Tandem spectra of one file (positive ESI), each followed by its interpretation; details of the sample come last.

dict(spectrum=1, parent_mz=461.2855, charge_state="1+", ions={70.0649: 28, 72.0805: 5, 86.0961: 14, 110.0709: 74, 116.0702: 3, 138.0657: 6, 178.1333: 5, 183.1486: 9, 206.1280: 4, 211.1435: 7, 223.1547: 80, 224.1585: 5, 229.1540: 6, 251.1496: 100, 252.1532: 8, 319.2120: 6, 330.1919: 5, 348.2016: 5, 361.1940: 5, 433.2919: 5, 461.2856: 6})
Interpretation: Candidate ion formulas, none certain: C23H37N6O4+, score 0.22. Small ions: 138.0657 C6H8N3O+, 110.0709 C5H8N3+, 86.0961 C5H12N+, 70.0649 C4H8N+. Eluted at 507 s.

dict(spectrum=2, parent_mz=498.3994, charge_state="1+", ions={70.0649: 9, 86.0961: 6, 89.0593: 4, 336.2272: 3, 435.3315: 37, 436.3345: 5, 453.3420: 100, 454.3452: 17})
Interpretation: Mass differences fit C2H7N to 453.3420. Small ions: 86.0961 C5H12N+, 70.0649 C4H8N+. Eluted at 511 s.

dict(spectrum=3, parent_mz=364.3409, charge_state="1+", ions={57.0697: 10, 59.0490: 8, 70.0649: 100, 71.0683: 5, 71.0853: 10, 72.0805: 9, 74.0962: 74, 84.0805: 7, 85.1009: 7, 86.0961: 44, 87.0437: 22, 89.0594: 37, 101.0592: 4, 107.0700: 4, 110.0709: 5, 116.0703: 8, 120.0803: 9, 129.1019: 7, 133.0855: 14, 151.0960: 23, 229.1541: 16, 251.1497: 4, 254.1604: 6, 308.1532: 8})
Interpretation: Tentative composition C20H46NO4+. The call may need more than this one scan. Estimated probability 0.61. Eluted at 511 s.
Peak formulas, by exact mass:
  57.0697 C4H9+
  59.0490 C3H7O+
  71.0853 C5H11+
  85.1009 C6H13+
  87.0437 C4H7O2+
  151.0960 C6H15O4+

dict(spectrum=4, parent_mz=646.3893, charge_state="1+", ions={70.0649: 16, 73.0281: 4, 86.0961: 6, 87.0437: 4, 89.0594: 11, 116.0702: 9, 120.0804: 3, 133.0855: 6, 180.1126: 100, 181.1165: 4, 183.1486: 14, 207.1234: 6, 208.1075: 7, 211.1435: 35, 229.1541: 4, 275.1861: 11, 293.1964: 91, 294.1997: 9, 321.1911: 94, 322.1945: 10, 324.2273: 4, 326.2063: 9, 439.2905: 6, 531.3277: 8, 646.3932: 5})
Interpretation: Small ions: 116.0702 C5H10NO2+, 89.0594 C4H9O2+, 86.0961 C5H12N+, 70.0649 C4H8N+. Eluted at 504 s.

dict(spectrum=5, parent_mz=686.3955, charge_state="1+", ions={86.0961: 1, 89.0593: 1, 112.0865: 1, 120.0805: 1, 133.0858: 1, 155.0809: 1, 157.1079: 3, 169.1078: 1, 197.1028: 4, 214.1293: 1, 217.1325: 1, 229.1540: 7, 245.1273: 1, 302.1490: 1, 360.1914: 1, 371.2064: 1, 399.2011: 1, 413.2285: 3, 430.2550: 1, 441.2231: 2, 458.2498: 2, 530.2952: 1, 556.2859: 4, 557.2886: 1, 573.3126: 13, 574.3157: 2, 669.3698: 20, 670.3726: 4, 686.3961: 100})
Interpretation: Tentatively CCC(C)C(NC(=O)C1CCCN1C(=O)C(Cc1ccccc1)NC(=O)C1CCCN1C(=O)CNC(=O)C(N)CCCNC(=N)N)C(=O)O or a related isomer (C33H51N9O7, [M+H]+). Estimated probability 0.62. Eluted at 501 s.
Peak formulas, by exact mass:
  112.0865 C5H10N3+
  155.0809 C7H11N2O2+
  157.1079 C6H13N4O+
  169.1078 C7H13N4O+
  197.1028 C8H13N4O2+
  214.1293 C8H16N5O2+
  229.1540 C11H21N2O3+
  371.2064 C20H27N4O3+
  413.2285 C21H29N6O3+
  430.2550 C21H32N7O3+
  441.2231 C22H29N6O4+
  458.2498 C22H32N7O4+
  530.2952 C27H40N5O6+
  556.2859 C27H38N7O6+
  573.3126 C27H41N8O6+
  669.3698 C33H49N8O7+
  686.3961 C33H52N9O7+ precursor
Ranked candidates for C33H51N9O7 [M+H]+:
  CCC(C)C(NC(=O)C1CCCN1C(=O)C(Cc1ccccc1)NC(=O)C1CCCN1C(=O)CNC(=O)C(N)CCCNC(=N)N)C(=O)O, p=0.62
  CC(C)CC(NC(=O)C1CCCN1C(=O)C(Cc1ccccc1)NC(=O)C1CCCN1C(=O)CNC(=O)C(N)CCCNC(=N)N)C(=O)O (in silico), p=0.03
  something else, p=0.35

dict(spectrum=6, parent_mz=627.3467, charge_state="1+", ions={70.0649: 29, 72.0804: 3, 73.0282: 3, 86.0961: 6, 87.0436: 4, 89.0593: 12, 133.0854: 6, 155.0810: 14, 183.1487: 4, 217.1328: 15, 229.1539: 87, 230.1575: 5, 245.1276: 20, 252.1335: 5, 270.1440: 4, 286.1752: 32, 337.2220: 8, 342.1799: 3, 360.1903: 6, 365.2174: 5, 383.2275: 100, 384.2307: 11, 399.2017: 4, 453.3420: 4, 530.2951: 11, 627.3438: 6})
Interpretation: Tentatively Isoleucine, L-prolyl-phenylalanyl-prolylglycyl-prolyl-, CCC(C)C(NC(=O)C1CCCN1C(=O)CNC(=O)C1CCCN1C(=O)C(Cc1ccccc1)NC(=O)C1CCCN1)C(=O)O or a related isomer (C32H46N6O7, [M+H]+). Estimated probability 0.70. Eluted at 505 s.
Peak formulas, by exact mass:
  70.0649 C4H8N+
  86.0961 C5H12N+
  155.0810 C7H11N2O2+
  183.1487 C10H19N2O+
  217.1328 C13H17N2O+
  229.1539 C11H21N2O3+
  245.1276 C14H17N2O2+
  252.1335 C12H18N3O3+
  270.1440 C12H20N3O4+
  286.1752 C13H24N3O4+
  337.2220 C17H29N4O3+
  360.1903 C19H26N3O4+
  365.2174 C18H29N4O4+
  383.2275 C18H31N4O5+
  399.2017 C21H27N4O4+
  530.2951 C27H40N5O6+
  627.3438 C32H47N6O7+ precursor
Ranked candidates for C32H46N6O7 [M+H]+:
  Isoleucine, L-prolyl-phenylalanyl-prolylglycyl-prolyl-, CCC(C)C(NC(=O)C1CCCN1C(=O)CNC(=O)C1CCCN1C(=O)C(Cc1ccccc1)NC(=O)C1CCCN1)C(=O)O, p=0.70
  CC(C)CC(NC(=O)C1CCCN1C(=O)CNC(=O)C1CCCN1C(=O)C(Cc1ccccc1)NC(=O)C1CCCN1)C(=O)O (in silico), p=0.03
  something else, p=0.27

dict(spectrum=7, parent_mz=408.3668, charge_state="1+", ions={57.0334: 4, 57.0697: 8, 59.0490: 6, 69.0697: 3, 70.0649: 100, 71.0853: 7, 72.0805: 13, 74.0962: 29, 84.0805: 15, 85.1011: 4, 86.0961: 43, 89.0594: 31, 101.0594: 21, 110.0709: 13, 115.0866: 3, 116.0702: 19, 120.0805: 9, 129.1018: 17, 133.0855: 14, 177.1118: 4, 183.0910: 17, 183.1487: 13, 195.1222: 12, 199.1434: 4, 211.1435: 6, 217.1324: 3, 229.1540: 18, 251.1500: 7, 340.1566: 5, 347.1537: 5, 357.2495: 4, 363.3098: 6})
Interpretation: Tentative composition C22H50NO5+. A better scan would help confirm this. Estimated probability 0.77. Eluted at 511 s.
Peak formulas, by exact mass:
  57.0334 C3H5O+
  57.0697 C4H9+
  59.0490 C3H7O+
  71.0853 C5H11+
  101.0594 C5H9O2+
  195.1222 C8H19O5+
  363.3098 C20H43O5+

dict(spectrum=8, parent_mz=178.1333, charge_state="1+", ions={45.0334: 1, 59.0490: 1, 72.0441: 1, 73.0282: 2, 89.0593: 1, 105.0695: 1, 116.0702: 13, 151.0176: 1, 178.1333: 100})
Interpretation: Small ions: 105.0695 C8H9+. Eluted at 500 s.

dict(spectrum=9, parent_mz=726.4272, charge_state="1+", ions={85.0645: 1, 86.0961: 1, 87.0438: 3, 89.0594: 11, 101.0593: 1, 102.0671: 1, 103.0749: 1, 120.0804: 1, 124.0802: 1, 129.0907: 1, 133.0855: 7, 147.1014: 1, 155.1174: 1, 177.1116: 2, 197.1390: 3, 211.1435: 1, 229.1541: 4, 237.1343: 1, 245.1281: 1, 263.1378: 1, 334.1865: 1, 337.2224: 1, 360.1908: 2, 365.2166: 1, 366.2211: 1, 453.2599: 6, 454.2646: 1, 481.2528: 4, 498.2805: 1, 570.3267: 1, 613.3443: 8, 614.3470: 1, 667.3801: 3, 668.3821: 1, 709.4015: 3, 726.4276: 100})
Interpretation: Mass differences fit NH3 to 709.4015. Small ions: 155.1174 C8H15N2O+, 147.1014 C7H15O3+, 129.0907 C7H13O2+, 120.0804 C8H10N+, 103.0749 C5H11O2+, 101.0593 C5H9O2+, 89.0594 C4H9O2+, 87.0438 C4H7O2+, 86.0961 C5H12N+, 85.0645 C5H9O+. Eluted at 508 s.

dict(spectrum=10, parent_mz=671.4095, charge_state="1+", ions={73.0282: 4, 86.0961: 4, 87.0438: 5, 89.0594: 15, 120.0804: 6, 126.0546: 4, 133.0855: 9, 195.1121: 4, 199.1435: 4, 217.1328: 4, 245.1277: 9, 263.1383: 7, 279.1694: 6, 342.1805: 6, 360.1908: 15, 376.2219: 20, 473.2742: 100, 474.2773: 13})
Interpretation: Tentatively CC(C)CC(NC(=O)C(Cc1ccccc1)NC(=O)C1CCCN1C(=O)C1CCCN1C(=O)C(NC(=O)C(N)C(C)C)C(C)C)C(=O)O or a related isomer (C35H54N6O7, [M+H]+). Estimated probability 0.51. Eluted at 506 s.
Peak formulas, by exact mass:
  87.0438 C4H7O2+
  120.0804 C8H10N+
  217.1328 C13H17N2O+
  245.1277 C14H17N2O2+
  263.1383 C14H19N2O3+
  279.1694 C15H23N2O3+
  342.1805 C19H24N3O3+
  360.1908 C19H26N3O4+
  376.2219 C20H30N3O4+
  473.2742 C25H37N4O5+
Ranked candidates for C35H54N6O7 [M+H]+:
  CC(C)CC(NC(=O)C(Cc1ccccc1)NC(=O)C1CCCN1C(=O)C1CCCN1C(=O)C(NC(=O)C(N)C(C)C)C(C)C)C(=O)O, p=0.26
  CCC(C)C(NC(=O)C(Cc1ccccc1)NC(=O)C1CCCN1C(=O)C1CCCN1C(=O)C(NC(=O)C(N)C(C)C)C(C)C)C(=O)O (in silico), p=0.06
  something else, p=0.68

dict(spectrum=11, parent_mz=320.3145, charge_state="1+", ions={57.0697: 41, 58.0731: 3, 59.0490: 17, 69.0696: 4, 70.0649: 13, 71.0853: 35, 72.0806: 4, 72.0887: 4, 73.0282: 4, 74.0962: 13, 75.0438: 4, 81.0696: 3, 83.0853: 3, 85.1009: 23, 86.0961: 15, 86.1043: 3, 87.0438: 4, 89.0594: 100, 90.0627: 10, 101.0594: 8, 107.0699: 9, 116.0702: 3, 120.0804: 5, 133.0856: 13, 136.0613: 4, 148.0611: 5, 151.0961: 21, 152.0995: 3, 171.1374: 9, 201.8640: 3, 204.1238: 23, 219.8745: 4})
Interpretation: Tentative composition C18H42NO3+. Estimated probability 0.70. Eluted at 513 s.
Peak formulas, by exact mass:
  57.0697 C4H9+
  59.0490 C3H7O+
  69.0696 C5H9+
  71.0853 C5H11+
  75.0438 C3H7O2+
  85.1009 C6H13+
  101.0594 C5H9O2+
  107.0699 C4H11O3+
  171.1374 C10H19O2+
Ranked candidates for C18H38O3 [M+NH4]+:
  2-(2-tetradecoxyethoxy)ethanol, CCCCCCCCCCCCCCOCCOCCO, p=0.23
  something else, p=0.77

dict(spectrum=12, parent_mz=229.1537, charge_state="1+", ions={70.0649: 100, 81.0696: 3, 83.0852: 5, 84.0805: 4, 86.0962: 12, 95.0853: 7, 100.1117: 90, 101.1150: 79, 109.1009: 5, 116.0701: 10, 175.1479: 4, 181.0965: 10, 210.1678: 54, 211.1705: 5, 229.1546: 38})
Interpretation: Tentative composition C11H21N2O3+. Class: Carboxylic acids and derivatives. Possibly formed in the source. Estimated probability 0.83. Eluted at 509 s.
Peak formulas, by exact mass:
  70.0649 C4H8N+
  83.0852 C6H11+
  84.0805 C5H10N+
  86.0962 C5H12N+
  95.0853 C7H11+
  100.1117 C6H14N+
  109.1009 C8H13+
  116.0701 C5H10NO2+
  181.0965 C9H13N2O2+
  229.1546 C11H21N2O3+ precursor

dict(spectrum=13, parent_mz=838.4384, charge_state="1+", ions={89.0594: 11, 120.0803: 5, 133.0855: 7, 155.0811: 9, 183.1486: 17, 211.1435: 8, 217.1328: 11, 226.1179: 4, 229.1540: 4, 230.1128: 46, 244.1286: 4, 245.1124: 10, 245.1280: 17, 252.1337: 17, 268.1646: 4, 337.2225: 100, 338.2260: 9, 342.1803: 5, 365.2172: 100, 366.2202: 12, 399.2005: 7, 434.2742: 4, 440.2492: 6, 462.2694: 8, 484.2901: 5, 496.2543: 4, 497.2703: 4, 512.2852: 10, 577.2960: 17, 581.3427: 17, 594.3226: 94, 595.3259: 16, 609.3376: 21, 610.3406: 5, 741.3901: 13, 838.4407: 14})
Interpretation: Small ions: 155.0811 C7H11N2O2+, 89.0594 C4H9O2+. Eluted at 507 s.

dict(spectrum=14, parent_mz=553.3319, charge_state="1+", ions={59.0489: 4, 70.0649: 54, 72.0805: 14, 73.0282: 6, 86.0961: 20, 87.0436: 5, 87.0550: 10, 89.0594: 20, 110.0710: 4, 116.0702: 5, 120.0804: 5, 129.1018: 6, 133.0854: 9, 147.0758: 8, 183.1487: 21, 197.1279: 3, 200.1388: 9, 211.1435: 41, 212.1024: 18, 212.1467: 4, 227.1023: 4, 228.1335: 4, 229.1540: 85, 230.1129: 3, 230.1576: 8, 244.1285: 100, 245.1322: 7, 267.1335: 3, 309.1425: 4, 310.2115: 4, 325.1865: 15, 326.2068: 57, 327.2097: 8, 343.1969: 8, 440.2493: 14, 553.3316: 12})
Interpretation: Ion C26H45N6O7+, likely [M+H]+ of C26H44N6O7; structure open. Estimated probability 0.88. Eluted at 506 s.
Peak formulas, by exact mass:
  59.0489 C3H7O+
  70.0649 C4H8N+
  72.0805 C4H10N+
  73.0282 C3H5O2+
  86.0961 C5H12N+
  87.0436 C4H7O2+
  87.0550 C3H7N2O+
  116.0702 C5H10NO2+
  120.0804 C8H10N+
  129.1018 C6H13N2O+
  147.0758 C5H11N2O3+
  183.1487 C10H19N2O+
  200.1388 C9H18N3O2+
  211.1435 C11H19N2O2+
  212.1024 C9H14N3O3+
  228.1335 C10H18N3O3+
  229.1540 C11H21N2O3+
  244.1285 C10H18N3O4+
  309.1425 C15H21N2O5+
  325.1865 C15H25N4O4+
  326.2068 C16H28N3O4+
  343.1969 C15H27N4O5+
  440.2493 C20H34N5O6+
  553.3316 C26H45N6O7+ precursor
Ranked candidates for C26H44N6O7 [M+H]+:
  CC(C)CC(N)C(=O)N1CCCC1C(=O)NC(C(=O)N1CCCC1C(=O)NC(CCC(N)=O)C(=O)O)C(C)C, p=0.30
  CCC(C)C(N)C(=O)N1CCCC1C(=O)NC(C(=O)N1CCCC1C(=O)NC(CCC(N)=O)C(=O)O)C(C)C (in silico), p=0.03
  something else, p=0.67

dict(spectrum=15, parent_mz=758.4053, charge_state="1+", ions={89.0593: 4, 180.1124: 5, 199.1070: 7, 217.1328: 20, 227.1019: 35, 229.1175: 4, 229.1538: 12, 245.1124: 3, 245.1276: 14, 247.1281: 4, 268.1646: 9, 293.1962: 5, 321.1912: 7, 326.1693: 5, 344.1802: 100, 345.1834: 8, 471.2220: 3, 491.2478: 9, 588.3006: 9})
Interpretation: Ion C37H56N7O10+, likely [M+H]+ of C37H55N7O10; structure open. Estimated probability 0.85. Eluted at 503 s.
Peak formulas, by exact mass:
  180.1124 C9H14N3O+
  199.1070 C9H15N2O3+
  217.1328 C13H17N2O+
  227.1019 C10H15N2O4+
  229.1538 C11H21N2O3+
  245.1276 C14H17N2O2+
  247.1281 C10H19N2O5+
  268.1646 C13H22N3O3+
  293.1962 C15H25N4O2+
  321.1912 C16H25N4O3+
  326.1693 C15H24N3O5+
  344.1802 C15H26N3O6+
  491.2478 C24H35N4O7+
  588.3006 C29H42N5O8+
Ranked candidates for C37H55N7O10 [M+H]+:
  CC(NC(=O)C(N)C(C)C)C(=O)N1CCCC1C(=O)NC(Cc1ccccc1)C(=O)N1CCCC1C(=O)NC(CCC(=O)O)C(=O)NC(C(=O)O)C(C)C (in silico), p=0.22
  something else, p=0.78

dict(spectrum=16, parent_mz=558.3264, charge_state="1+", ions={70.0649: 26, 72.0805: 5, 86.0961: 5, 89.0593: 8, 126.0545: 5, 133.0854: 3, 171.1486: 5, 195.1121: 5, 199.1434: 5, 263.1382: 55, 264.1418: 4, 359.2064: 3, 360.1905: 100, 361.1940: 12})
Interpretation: Tentatively CC(C)C(N)C(=O)NC(C(=O)N1CCCC1C(=O)N1CCCC1C(=O)NC(Cc1ccccc1)C(=O)O)C(C)C or a related isomer (C29H43N5O6, [M+H]+). Estimated probability 0.54. Eluted at 504 s.
Peak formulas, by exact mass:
  70.0649 C4H8N+
  72.0805 C4H10N+
  86.0961 C5H12N+
  126.0545 C6H8NO2+
  171.1486 C9H19N2O+
  195.1121 C10H15N2O2+
  199.1434 C10H19N2O2+
  263.1382 C14H19N2O3+
  360.1905 C19H26N3O4+
Ranked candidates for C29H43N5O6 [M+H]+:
  CC(C)C(N)C(=O)NC(C(=O)N1CCCC1C(=O)N1CCCC1C(=O)NC(Cc1ccccc1)C(=O)O)C(C)C, p=0.54
  something else, p=0.46

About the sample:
Species: Archangium primigenium
MS platform: Orbitrap Fusion
Method: Orbitrap Fusion
Project: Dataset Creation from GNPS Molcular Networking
